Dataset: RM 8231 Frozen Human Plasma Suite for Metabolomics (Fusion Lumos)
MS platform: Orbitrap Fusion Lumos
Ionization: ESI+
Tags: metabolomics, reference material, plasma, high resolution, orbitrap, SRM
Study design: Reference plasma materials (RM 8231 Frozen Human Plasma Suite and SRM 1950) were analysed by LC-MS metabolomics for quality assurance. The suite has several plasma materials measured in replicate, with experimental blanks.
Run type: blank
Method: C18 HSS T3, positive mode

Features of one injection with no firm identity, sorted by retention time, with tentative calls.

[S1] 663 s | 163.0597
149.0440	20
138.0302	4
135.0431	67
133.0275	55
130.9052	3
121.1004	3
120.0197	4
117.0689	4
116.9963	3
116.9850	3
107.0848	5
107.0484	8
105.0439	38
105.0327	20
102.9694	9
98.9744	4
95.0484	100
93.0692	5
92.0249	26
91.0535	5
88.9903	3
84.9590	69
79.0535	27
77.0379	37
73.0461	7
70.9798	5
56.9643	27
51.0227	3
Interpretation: Tentative composition C6H11O5+.

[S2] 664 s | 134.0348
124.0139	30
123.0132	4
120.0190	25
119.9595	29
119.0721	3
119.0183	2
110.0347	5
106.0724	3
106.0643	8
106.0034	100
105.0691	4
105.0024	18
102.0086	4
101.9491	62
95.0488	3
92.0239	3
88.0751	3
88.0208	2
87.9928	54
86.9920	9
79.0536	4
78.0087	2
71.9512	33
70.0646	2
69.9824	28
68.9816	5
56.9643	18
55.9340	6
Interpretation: Losses from the precursor: C2H4 to 106.0034, C2H6O to 87.9928. Formula: undetermined. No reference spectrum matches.

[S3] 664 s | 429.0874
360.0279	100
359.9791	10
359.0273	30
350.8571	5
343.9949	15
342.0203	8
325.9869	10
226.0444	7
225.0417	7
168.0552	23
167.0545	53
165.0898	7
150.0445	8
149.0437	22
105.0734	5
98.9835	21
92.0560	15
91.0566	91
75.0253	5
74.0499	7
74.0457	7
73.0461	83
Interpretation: Likely siloxane background ion. This scan alone may not settle the call. Confidence 0.93.

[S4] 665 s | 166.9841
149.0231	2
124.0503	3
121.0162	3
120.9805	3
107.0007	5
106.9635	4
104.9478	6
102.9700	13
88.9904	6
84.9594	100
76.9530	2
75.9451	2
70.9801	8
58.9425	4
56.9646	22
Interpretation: Likely inorganic or metal-containing ion. Confidence 0.80.

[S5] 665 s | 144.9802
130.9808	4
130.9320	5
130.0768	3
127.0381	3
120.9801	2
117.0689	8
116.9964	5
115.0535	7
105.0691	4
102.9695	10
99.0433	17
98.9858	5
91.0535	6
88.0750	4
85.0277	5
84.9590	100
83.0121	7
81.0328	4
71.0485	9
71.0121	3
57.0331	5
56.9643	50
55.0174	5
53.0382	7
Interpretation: Losses from the precursor: C2H2O to 102.9695, C2H4O2 to 84.9590. Fragments with one fitting formula: 83.0121 C4H3O2+. Formula: undetermined. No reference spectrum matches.

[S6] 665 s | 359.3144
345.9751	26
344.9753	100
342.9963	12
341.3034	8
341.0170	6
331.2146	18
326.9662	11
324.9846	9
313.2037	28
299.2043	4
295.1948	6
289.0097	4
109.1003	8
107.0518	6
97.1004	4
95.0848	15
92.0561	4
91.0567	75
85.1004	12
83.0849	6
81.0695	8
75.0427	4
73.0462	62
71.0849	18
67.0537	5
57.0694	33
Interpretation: The ion is C21H43O4+. Much of the strong signal is not assigned to this ion.

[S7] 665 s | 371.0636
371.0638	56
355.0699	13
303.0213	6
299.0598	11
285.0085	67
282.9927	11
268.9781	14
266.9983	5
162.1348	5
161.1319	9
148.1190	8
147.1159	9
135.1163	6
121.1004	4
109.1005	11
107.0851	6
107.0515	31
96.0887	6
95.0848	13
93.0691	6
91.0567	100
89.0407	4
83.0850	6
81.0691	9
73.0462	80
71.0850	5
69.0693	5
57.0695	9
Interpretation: Likely siloxane background ion. Confidence 0.95.

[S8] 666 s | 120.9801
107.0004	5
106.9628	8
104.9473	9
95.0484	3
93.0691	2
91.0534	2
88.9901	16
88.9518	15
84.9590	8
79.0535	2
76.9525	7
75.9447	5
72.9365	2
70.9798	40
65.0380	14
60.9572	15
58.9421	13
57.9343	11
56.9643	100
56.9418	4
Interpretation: Likely inorganic or metal-containing ion. Confidence 0.80.

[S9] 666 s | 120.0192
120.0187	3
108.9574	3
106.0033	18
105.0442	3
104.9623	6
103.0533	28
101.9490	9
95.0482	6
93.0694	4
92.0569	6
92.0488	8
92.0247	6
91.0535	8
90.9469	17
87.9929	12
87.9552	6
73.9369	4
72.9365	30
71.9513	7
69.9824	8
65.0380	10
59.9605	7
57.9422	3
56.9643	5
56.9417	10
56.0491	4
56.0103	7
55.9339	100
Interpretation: Losses from the precursor: CH4O to 87.9929. Fragments with one fitting formula: 65.0380 C5H5+. Formula: undetermined. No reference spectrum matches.

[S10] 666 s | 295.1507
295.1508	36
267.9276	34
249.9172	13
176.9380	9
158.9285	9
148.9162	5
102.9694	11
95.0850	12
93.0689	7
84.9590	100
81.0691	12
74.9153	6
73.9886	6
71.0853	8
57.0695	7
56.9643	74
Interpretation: Fragments with one fitting formula: 95.0850 C7H11+, 93.0689 C7H9+, 81.0691 C6H9+, 71.0853 C5H11+, 57.0695 C4H9+. Formula: undetermined. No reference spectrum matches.

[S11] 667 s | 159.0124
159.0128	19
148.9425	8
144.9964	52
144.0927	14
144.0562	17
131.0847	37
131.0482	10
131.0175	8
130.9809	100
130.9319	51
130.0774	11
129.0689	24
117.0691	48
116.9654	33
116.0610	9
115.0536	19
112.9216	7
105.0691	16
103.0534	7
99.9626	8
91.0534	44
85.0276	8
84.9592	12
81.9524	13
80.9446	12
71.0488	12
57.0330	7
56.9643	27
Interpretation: Losses from the precursor: C2H4 to 130.9809, C3H6 to 116.9654. Fragments with one fitting formula: 71.0488 C4H7O+, 57.0330 C3H5O+. Formula: undetermined. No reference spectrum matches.

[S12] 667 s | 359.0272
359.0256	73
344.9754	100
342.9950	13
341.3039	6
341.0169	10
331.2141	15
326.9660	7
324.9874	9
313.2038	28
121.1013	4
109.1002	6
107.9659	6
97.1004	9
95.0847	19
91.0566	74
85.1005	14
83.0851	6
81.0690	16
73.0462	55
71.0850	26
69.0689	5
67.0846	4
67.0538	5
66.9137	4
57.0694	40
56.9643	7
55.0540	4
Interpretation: The ion is C19H7N2O6+. May be an in-source fragment. Much of the strong signal is not assigned to this ion.

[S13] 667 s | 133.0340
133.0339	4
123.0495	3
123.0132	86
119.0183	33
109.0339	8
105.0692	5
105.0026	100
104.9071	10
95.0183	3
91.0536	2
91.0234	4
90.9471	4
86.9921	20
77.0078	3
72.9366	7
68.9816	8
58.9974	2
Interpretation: Probably not a sample metabolite as such: magnesium adduct ion, MgC3H9O4+. Confidence 0.97.

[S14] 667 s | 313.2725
313.2721	46	C19H37O3+ precursor
302.9273	6
300.0606	8
299.0601	63
284.9179	5
283.0290	26
281.0502	6
266.9980	7
257.2452	6	C16H33O2+ (C3H4O lost)
239.2354	4
123.1157	6	C9H15+
109.1002	13	C8H13+
103.0746	4
102.9691	5
97.1002	8	C7H13+
95.0845	31	C7H11+
89.0589	4
85.1003	31	C6H13+
84.9588	48
83.0846	17	C6H11+
81.0691	22	C6H9+
73.0460	4
71.0848	58	C5H11+
69.0692	15	C5H9+
67.0536	11	C5H7+
57.0693	100	C4H9+
57.0329	32	C3H5O+
55.0537	10	C4H7+
Interpretation: Tentatively the lipid MG 16:0 (C19H38O4, [M+H-H2O]+). Confidence 0.63.

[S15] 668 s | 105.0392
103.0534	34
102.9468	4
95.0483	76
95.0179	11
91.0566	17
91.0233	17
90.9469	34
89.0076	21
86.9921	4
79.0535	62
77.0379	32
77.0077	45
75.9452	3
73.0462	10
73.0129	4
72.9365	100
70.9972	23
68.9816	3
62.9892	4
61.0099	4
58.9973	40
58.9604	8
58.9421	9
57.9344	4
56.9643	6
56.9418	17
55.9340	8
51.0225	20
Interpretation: Losses from the precursor: C2H4 to 77.0077, C2H6O to 58.9973. Formula: undetermined. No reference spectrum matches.

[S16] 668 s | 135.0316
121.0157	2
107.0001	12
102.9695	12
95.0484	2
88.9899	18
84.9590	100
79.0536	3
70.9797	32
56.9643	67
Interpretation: Losses from the precursor: C2H4 to 107.0001, C2H6O to 88.9899. Formula: undetermined. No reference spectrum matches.

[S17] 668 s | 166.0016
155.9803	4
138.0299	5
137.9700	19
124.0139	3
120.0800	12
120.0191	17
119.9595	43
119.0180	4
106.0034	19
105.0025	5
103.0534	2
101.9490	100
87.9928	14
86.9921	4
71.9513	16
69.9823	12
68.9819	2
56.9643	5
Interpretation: Likely inorganic or metal-containing ion. This scan alone may not settle the call. Confidence 0.76.

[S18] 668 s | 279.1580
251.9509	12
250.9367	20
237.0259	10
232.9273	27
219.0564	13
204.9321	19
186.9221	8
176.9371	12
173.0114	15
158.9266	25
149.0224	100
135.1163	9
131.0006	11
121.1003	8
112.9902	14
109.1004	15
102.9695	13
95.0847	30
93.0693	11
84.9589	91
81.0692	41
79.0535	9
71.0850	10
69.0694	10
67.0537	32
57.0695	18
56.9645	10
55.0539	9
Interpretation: The ion is C16H23O4+.

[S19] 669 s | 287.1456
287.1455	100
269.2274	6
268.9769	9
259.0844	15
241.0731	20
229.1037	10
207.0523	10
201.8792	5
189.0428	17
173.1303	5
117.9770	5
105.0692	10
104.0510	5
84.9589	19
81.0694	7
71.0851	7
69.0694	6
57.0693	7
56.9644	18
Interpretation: Tentative composition C12H24NaO6+. This scan alone may not settle the call.
